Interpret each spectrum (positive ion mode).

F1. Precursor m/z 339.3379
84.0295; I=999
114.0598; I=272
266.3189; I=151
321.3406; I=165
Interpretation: The ion is C21H43N2O+. A better scan would help confirm this. Some main peaks are unassigned, so the spectrum may be mixed. Retention time: 6.8 min.

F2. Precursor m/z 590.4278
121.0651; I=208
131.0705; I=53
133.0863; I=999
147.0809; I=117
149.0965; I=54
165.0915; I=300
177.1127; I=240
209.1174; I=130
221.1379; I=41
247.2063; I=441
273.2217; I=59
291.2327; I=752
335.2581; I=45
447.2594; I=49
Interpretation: Tentatively CCCCCCCCCc1ccc(OCCOCCOCCOCCOCCOCCOCCOCCO)cc1 or a related isomer (C31H56O9, [M+NH4]+). Estimated probability 0.52. Retention time: 6.8 min.
Structure candidates for C31H56O9 [M+NH4]+, most likely first: CCCCCCCCCc1ccc(OCCOCCOCCOCCOCCOCCOCCOCCO)cc1, p=0.32; CCCCCCC(C)(C)c1ccc(OCCOCCOCCOCCOCCOCCOCCOCCO)cc1, p=0.06; CCC(C)CCC(CC)c1ccc(OCCOCCOCCOCCOCCOCCOCCOCCO)cc1, p=0.04; CCCCC(CCCC)c1ccc(OCCOCCOCCOCCOCCOCCOCCOCCO)cc1, p=0.04; CCCCCC(C)(CC)c1ccc(OCCOCCOCCOCCOCCOCCOCCOCCO)cc1, p=0.03; something else, p=0.51

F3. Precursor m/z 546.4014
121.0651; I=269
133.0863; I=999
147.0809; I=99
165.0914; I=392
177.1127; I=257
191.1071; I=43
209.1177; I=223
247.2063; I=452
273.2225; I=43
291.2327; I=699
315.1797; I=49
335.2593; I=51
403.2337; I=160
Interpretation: Tentatively CCCCCCCCCc1ccc(OCCOCCOCCOCCOCCOCCOCCO)cc1 or a related isomer (C29H52O8, [M+NH4]+). Estimated probability 0.51. Retention time: 6.8 min.
Structure candidates for C29H52O8 [M+NH4]+, most likely first: CCCCCCCCCc1ccc(OCCOCCOCCOCCOCCOCCOCCO)cc1, p=0.21; CCCCCCC(C)(C)c1ccc(OCCOCCOCCOCCOCCOCCOCCO)cc1, p=0.17; something else, p=0.62

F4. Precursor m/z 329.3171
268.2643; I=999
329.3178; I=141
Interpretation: The ion is C19H41N2O2+. A better scan would help confirm this. Estimated probability 0.94. Retention time: 6.8 min.
Structure candidates for C19H40N2O2 [M+H]+, most likely first: N,N-dimethyl-3-(tetradecanoylamino)propan-1-amine oxide, CCCCCCCCCCCCCC(=O)NCCC[N+](C)(C)[O-], p=0.30; N-[2-(2-hydroxyethylamino)ethyl]pentadecanamide, CCCCCCCCCCCCCCC(=O)NCCNCCO, p=0.03; something else, p=0.67

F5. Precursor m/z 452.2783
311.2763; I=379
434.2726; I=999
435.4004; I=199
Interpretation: The ion is C21H43NO7P+. A better scan would help confirm this. Retention time: 6.9 min.

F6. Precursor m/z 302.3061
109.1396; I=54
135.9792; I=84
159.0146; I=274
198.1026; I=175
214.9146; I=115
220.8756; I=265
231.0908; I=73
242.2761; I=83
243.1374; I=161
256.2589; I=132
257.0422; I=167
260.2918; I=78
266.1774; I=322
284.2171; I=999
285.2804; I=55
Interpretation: The ion is C18H40NO2+. Some main peaks are unassigned, so the spectrum may be mixed. Retention time: 7.0 min.

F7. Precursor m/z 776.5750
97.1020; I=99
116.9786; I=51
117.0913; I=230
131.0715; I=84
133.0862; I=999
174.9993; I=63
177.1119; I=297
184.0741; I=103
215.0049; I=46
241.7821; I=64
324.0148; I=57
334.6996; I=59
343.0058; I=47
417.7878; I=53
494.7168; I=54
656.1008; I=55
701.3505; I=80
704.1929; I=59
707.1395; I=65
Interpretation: Tentatively CCCCCCCCCCCCOCCOCCOCCOCCOCCOCCOCCOCCOCCOCCOCCOCCOCCO or a related isomer (C38H78O14, [M+NH4]+). Class: Organooxygen compounds. Estimated probability 0.52. Retention time: 7.0 min.
Structure candidates for C38H78O14 [M+NH4]+, most likely first: CCCCCCCCCCCCOCCOCCOCCOCCOCCOCCOCCOCCOCCOCCOCCOCCOCCO, p=0.52; something else, p=0.48

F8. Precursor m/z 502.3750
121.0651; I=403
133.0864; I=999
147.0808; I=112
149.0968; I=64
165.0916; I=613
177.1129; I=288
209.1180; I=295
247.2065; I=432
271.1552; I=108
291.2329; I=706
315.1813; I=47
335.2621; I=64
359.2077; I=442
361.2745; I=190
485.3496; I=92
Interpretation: Tentatively CCCCCCCCCc1ccc(OCCOCCOCCOCCOCCOCCO)cc1 or a related isomer (C27H48O7, [M+NH4]+). Estimated probability 0.51. Retention time: 7.0 min.
Structure candidates for C27H48O7 [M+NH4]+, most likely first: CCCCCCCCCc1ccc(OCCOCCOCCOCCOCCOCCO)cc1, p=0.37; CCCCCCC(C)(C)c1ccc(OCCOCCOCCOCCOCCOCCO)cc1, p=0.29; CCC(C)CCC(CC)c1ccc(OCCOCCOCCOCCOCCOCCO)cc1, p=0.04; something else, p=0.30

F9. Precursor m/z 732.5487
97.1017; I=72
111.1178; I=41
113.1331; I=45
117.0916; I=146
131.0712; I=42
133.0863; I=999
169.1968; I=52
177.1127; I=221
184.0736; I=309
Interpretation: Low-mass fragments fit 133.0863 C6H13O3+, 117.0916 C6H13O2+, 97.1017 C7H13+. Often a marker: 133.0863 (polyethylene glycol unit); isomers are possible. Retention time: 7.0 min.

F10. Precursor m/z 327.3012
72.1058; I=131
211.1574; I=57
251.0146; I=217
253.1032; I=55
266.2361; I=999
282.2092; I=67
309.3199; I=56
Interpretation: Best ion formula, uncertain: C19H39N2O2+. Estimated probability 0.82. Retention time: 7.1 min.

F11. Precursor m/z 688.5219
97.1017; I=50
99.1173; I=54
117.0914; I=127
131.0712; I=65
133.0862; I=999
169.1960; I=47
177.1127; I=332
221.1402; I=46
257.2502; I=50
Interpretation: Tentatively CCCCCCCCCCCCOCCOCCOCCOCCOCCOCCOCCOCCOCCOCCOCCO or a related isomer (C34H70O12, [M+NH4]+). Estimated probability 0.69. Retention time: 7.1 min.
Structure candidates for C34H70O12 [M+NH4]+, most likely first: CCCCCCCCCCCCOCCOCCOCCOCCOCCOCCOCCOCCOCCOCCOCCO, p=0.69; something else, p=0.31

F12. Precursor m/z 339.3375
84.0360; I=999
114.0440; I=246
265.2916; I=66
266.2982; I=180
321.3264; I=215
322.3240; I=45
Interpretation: Best ion formula, uncertain: C21H43N2O+. A better scan would help confirm this. Some main peaks are unassigned, so the spectrum may be mixed. Retention time: 7.1 min.

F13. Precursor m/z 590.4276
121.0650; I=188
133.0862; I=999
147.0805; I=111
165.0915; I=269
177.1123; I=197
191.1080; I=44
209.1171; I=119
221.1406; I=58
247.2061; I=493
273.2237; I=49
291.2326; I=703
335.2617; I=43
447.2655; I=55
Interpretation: Tentatively CCCCCCCCCc1ccc(OCCOCCOCCOCCOCCOCCOCCOCCO)cc1 or a related isomer (C31H56O9, [M+NH4]+). Estimated probability 0.52. Retention time: 7.1 min.
Structure candidates for C31H56O9 [M+NH4]+, most likely first: CCCCCCCCCc1ccc(OCCOCCOCCOCCOCCOCCOCCOCCO)cc1, p=0.29; CCC(C)CCC(CC)c1ccc(OCCOCCOCCOCCOCCOCCOCCOCCO)cc1, p=0.04; CCCCCCC(C)(C)c1ccc(OCCOCCOCCOCCOCCOCCOCCOCCO)cc1, p=0.04; CCCCC(CCCC)c1ccc(OCCOCCOCCOCCOCCOCCOCCOCCO)cc1, p=0.03; something else, p=0.60

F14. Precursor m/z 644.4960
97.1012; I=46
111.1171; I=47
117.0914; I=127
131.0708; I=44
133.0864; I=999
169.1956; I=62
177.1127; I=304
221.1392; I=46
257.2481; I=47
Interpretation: Tentatively CCCCCCCCCCCCOCCOCCOCCOCCOCCOCCOCCOCCOCCOCCO or a related isomer (C32H66O11, [M+NH4]+). Estimated probability 0.70. Retention time: 7.2 min.
Structure candidates for C32H66O11 [M+NH4]+, most likely first: CCCCCCCCCCCCOCCOCCOCCOCCOCCOCCOCCOCCOCCOCCO, p=0.70; something else, p=0.30

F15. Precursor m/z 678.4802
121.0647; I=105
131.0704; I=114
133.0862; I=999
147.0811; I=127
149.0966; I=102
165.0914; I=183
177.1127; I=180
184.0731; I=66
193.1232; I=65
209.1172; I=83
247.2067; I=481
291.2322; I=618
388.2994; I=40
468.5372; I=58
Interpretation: Tentatively CCCCCCCCCc1ccc(OCCOCCOCCOCCOCCOCCOCCOCCOCCOCCO)cc1 or a related isomer (C35H64O11, [M+NH4]+). Estimated probability 0.52. Retention time: 7.2 min.
Structure candidates for C35H64O11 [M+NH4]+, most likely first: CCCCCCCCCc1ccc(OCCOCCOCCOCCOCCOCCOCCOCCOCCOCCO)cc1, p=0.34; CC(C)CC(C)CC(C)c1ccc(OCCOCCOCCOCCOCCOCCOCCOCCOCCOCCO)cc1, p=0.06; CCC(C)CCC(CC)c1ccc(OCCOCCOCCOCCOCCOCCOCCOCCOCCOCCO)cc1, p=0.06; CCCCCCC(C)(C)c1ccc(OCCOCCOCCOCCOCCOCCOCCOCCOCCOCCO)cc1, p=0.04; CC(C)CCCCCCc1ccc(OCCOCCOCCOCCOCCOCCOCCOCCOCCOCCO)cc1, p=0.03; something else, p=0.47

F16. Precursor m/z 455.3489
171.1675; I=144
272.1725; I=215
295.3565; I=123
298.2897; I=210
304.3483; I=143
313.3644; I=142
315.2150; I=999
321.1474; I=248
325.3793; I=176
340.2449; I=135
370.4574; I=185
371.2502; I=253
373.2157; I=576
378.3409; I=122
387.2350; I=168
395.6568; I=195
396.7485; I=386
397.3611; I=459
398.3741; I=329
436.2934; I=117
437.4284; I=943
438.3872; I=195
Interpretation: Best ion formula, uncertain: C25H47N2O5+. A better scan would help confirm this. Some main peaks are unassigned, so the spectrum may be mixed. Retention time: 7.2 min.

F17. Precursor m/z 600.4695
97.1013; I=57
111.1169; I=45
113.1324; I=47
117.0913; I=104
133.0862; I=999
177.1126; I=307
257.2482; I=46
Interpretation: [M+NH4]+ of C30H62O10; probably Polidocanol, CCCCCCCCCCCCOCCOCCOCCOCCOCCOCCOCCOCCOCCO or a near isomer. Estimated probability 0.76. Retention time: 7.2 min.
Structure candidates for C30H62O10 [M+NH4]+, most likely first: Polidocanol, CCCCCCCCCCCCOCCOCCOCCOCCOCCOCCOCCOCCOCCO, p=0.76; something else, p=0.24

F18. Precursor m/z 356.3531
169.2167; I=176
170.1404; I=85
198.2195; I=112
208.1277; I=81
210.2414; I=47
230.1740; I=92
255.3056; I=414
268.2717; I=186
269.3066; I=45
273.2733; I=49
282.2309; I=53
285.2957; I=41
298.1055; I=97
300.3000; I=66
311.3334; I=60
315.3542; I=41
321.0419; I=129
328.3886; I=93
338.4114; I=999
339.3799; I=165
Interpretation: Best ion formula, uncertain: C22H46NO2+. Some main peaks are unassigned, so the spectrum may be mixed. Retention time: 7.2 min.

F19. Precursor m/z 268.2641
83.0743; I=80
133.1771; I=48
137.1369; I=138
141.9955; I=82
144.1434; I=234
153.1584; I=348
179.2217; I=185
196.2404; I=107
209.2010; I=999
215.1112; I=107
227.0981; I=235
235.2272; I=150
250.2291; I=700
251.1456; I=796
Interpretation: Best ion formula, uncertain: C17H34NO+. A better scan would help confirm this. Some main peaks are unassigned, so the spectrum may be mixed. Retention time: 7.3 min.

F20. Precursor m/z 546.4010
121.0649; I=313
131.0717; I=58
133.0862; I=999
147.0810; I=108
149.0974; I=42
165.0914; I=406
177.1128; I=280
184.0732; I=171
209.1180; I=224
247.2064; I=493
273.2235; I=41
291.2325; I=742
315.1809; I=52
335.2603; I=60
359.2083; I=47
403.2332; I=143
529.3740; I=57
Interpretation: Tentatively CCCCCCCCCc1ccc(OCCOCCOCCOCCOCCOCCOCCO)cc1 or a related isomer (C29H52O8, [M+NH4]+). Estimated probability 0.51. Retention time: 7.3 min.
Structure candidates for C29H52O8 [M+NH4]+, most likely first: CCCCCCCCCc1ccc(OCCOCCOCCOCCOCCOCCOCCO)cc1, p=0.21; CCCCCCC(C)(C)c1ccc(OCCOCCOCCOCCOCCOCCOCCO)cc1, p=0.17; something else, p=0.62

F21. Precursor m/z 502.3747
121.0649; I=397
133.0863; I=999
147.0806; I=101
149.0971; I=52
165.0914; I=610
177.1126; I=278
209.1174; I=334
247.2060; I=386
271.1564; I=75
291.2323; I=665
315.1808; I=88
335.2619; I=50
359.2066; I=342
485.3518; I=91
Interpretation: Tentatively CCCCCCCCCc1ccc(OCCOCCOCCOCCOCCOCCO)cc1 or a related isomer (C27H48O7, [M+NH4]+). Estimated probability 0.52. Retention time: 7.3 min.
Structure candidates for C27H48O7 [M+NH4]+, most likely first: CCCCCCCCCc1ccc(OCCOCCOCCOCCOCCOCCO)cc1, p=0.37; CCCCCCC(C)(C)c1ccc(OCCOCCOCCOCCOCCOCCO)cc1, p=0.29; CCC(C)CCC(CC)c1ccc(OCCOCCOCCOCCOCCOCCO)cc1, p=0.04; something else, p=0.30

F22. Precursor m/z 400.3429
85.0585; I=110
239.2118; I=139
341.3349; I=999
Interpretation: The ion is C23H46NO4+. Some main peaks are unassigned, so the spectrum may be mixed. Retention time: 7.4 min.

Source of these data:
Species: Homo sapiens
Mass spectrometer: LTQ Orbitrap Velos
Sample metadata: time: 48 h; treatment: viral protein NSP10 plasmid; material: cells; strain: HEK293T
Study: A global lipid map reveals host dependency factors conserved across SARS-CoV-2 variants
